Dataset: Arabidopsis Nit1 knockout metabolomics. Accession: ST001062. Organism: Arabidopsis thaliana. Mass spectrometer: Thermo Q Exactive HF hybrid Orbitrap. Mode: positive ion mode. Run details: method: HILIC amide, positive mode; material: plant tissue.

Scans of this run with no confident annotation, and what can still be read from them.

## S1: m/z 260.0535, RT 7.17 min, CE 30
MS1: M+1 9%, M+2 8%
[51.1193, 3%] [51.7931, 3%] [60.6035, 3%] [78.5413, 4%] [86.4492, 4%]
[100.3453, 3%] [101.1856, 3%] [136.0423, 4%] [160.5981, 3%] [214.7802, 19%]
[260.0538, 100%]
Best ion formula, uncertain: C11H11NNaO5+. Another ion of the same compound would help confirm this.

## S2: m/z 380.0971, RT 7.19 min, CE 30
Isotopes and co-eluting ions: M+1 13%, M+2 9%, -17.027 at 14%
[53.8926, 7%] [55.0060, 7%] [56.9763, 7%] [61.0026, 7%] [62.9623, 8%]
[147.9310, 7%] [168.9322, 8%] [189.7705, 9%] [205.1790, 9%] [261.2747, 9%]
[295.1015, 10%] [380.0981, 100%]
Best ion formula, uncertain: C13H19KN5O6+. Another ion of the same compound would help confirm this.

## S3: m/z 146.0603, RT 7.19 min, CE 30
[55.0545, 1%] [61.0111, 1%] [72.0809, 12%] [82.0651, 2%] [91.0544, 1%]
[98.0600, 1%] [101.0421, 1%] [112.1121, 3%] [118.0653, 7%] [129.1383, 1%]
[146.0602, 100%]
Best ion formula, uncertain: C9H8NO+. The spectrum may be mixed.

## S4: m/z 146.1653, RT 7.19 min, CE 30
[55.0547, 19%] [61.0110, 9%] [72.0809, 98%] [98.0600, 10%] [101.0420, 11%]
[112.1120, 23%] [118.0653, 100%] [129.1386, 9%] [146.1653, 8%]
Ion formula C7H20N3+; adduct and structure open. The spectrum may be mixed.

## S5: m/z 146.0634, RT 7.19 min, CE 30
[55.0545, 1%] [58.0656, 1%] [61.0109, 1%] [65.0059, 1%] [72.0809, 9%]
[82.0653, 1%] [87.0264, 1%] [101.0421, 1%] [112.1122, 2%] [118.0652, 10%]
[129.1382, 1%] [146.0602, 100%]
By mass alone: 82.0653 C5H8N+, 72.0809 C4H10N+, 58.0656 C3H8N+, 55.0545 C4H7+. No formula scored well. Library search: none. The spectrum may be mixed.

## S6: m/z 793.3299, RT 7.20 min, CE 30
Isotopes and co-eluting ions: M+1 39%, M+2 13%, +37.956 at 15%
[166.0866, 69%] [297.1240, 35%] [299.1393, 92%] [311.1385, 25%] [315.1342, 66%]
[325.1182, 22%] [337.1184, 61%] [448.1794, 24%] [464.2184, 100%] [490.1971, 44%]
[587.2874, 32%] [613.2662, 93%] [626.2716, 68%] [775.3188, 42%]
[M+H]+ of C40H48N4O13; a weak lead is Bn-NCC-2, C=CC1=C(C)C(Cc2[nH]c(C3c4[nH]c(Cc5[nH]c(C=O)c(C)c5CCOC5OC(CO)C(O)C(O)C5O)c(C)c4C(=O)C3C(=O)O)c(CCC(=O)O)c2C)NC1=O or something close to it. Class: Tetrapyrroles and derivatives.
Ranked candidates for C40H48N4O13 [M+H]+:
  Bn-NCC-2, C=CC1=C(C)C(Cc2[nH]c(C3c4[nH]c(Cc5[nH]c(C=O)c(C)c5CCOC5OC(CO)C(O)C(O)C5O)c(C)c4C(=O)C3C(=O)O)c(CCC(=O)O)c2C)NC1=O, p=33%
  C=CC1=C(C)C(Cc2[nH]c(C3c4[nH]c(Cc5[nH]c(C=O)c(C)c5CCO)c(C)c4C(=O)C3C(=O)O)c(CCC(=O)OC3OC(CO)C(O)C(O)C3O)c2C)NC1=O (in silico), p=3%
  none of these, p=64%
Annotated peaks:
  166.0866 C9H12NO2+
  297.1240 C17H17N2O3+
  299.1393 C17H19N2O3+
  311.1385 C18H19N2O3+
  315.1342 C17H19N2O4+
  325.1182 C18H17N2O4+
  337.1184 C19H17N2O4+
  464.2184 C26H30N3O5+
  490.1971 C27H28N3O6+
  613.2662 C34H37N4O7+
  626.2716 C32H40N3O10+
  775.3188 C40H47N4O12+ (loss of H2O)

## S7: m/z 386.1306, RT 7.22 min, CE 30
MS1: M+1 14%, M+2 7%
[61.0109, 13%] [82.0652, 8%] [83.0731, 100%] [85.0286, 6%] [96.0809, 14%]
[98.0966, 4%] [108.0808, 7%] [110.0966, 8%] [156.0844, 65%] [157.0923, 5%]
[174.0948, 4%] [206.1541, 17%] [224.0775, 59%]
Ion C14H28NO7S2+, likely [M+H]+ of C14H27NO7S2; structure open. Class: Organooxygen compounds.
Ranked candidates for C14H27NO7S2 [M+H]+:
  CS(=O)CCCCCCC(=NO)SC1OC(CO)C(O)C(O)C1O, p=16%
  CSCCCCCCC(=NO)S(=O)C1OC(CO)C(O)C(O)C1O (in silico), p=4%
  none of these, p=80%
Annotated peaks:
  61.0109 C2H5S+
  82.0652 C5H8N+
  85.0286 C4H5O2+
  96.0809 C6H10N+
  108.0808 C7H10N+
  110.0966 C7H12N+
  156.0844 C8H14NS+
  174.0948 C8H16NOS+
  206.1541 C13H20NO+
  224.0775 C8H18NO2S2+

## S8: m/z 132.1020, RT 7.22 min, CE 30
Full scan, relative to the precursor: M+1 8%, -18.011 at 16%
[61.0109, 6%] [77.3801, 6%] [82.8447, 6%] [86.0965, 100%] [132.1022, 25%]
Ion C6H14NO2+, likely [M+H]+ of C6H13NO2; structure open. Class: Carboxylic acids and derivatives. A better scan would help confirm this.
Ranked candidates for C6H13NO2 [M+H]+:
  Leucine, CC(C)CC(N)C(=O)O, p=27%
  Isoleucine, CCC(C)C(N)C(=O)O, p=3%
  none of these, p=70%
Annotated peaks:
  86.0965 C5H12N+ (loss of CH2O2)
  132.1022 precursor

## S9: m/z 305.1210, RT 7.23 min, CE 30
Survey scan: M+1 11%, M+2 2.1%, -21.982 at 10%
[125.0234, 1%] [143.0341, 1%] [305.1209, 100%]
Ion C11H22NaO8+, likely [M+Na]+ of C11H22O8; structure open. Another ion of the same compound would help confirm this.
Annotated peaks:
  125.0234 C6H5O3+
  143.0341 C6H7O4+
  305.1209 precursor

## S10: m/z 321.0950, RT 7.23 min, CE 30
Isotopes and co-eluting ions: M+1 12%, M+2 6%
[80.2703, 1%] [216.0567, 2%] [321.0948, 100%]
Best ion formula, uncertain: C11H22KO8+. Another ion of the same compound would help confirm this.

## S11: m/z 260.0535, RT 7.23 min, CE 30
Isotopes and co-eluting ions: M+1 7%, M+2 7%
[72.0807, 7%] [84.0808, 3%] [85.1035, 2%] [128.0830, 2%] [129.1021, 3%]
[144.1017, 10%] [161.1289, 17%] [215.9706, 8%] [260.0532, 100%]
Best ion formula, uncertain: C6H15NO8P+. A better scan would help confirm this.

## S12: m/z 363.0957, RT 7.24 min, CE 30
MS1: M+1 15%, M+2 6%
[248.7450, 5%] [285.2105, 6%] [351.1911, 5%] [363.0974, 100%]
Best ion formula, uncertain: C15H20KN2O6+. Another ion of the same compound would help confirm this.

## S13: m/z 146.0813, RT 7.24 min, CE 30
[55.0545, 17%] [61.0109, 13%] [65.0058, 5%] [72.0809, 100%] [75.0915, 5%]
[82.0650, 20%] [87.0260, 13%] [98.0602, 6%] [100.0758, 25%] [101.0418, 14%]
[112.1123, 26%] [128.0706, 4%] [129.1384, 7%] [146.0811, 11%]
Ion C6H12NO3+, likely [M+H]+ of C6H11NO3; structure open. Class: Carboxylic acids and derivatives. The spectrum may be mixed.
Annotated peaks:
  55.0545 C4H7+ (loss of C2H5NO3)
  72.0809 C4H10N+ (loss of C2H2O3)
  82.0650 C5H8N+ (loss of CH2O2 + H2O)
  98.0602 C5H8NO+ (loss of CH4O2)
  100.0758 C5H10NO+ (loss of CH2O2)
  146.0811 precursor

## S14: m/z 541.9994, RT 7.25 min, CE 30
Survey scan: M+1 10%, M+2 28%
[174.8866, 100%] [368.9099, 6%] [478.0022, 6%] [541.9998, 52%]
Likely inorganic or metal-containing ion.

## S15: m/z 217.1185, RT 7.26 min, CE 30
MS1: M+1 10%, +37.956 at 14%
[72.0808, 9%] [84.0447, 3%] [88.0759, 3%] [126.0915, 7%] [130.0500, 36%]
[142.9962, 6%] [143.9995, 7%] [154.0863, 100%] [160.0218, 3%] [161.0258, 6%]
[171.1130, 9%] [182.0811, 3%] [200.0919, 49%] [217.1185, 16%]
[M+H]+ of C9H16N2O4; a weak lead is butyrylglutamine, CCCC(=O)NC(CCC(N)=O)C(=O)O or something close to it. Class: Carboxylic acids and derivatives.
Ranked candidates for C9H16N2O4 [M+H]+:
  CC(=O)C(C)NC(CCC(N)=O)C(=O)O (in silico), p=8%
  5-amino-5-oxo-2-(1-oxobutan-2-ylamino)pentanoic acid, CCC(C=O)NC(CCC(N)=O)C(=O)O, p=7%
  5-amino-2-morpholin-4-yl-5-oxopentanoic acid, NC(=O)CCC(C(=O)O)N1CCOCC1, p=4%
  butyrylglutamine, CCCC(=O)NC(CCC(N)=O)C(=O)O, p=4%
  none of these, p=77%
Annotated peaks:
  72.0808 C4H10N+
  126.0915 C7H12NO+ (loss of C2H5NO3)
  130.0500 C5H8NO3+ (loss of C4H9NO)
  154.0863 C8H12NO2+ (loss of CH5NO2)
  171.1130 C8H15N2O2+ (loss of CH2O2)
  200.0919 C9H14NO4+ (loss of NH3)
  217.1185 precursor
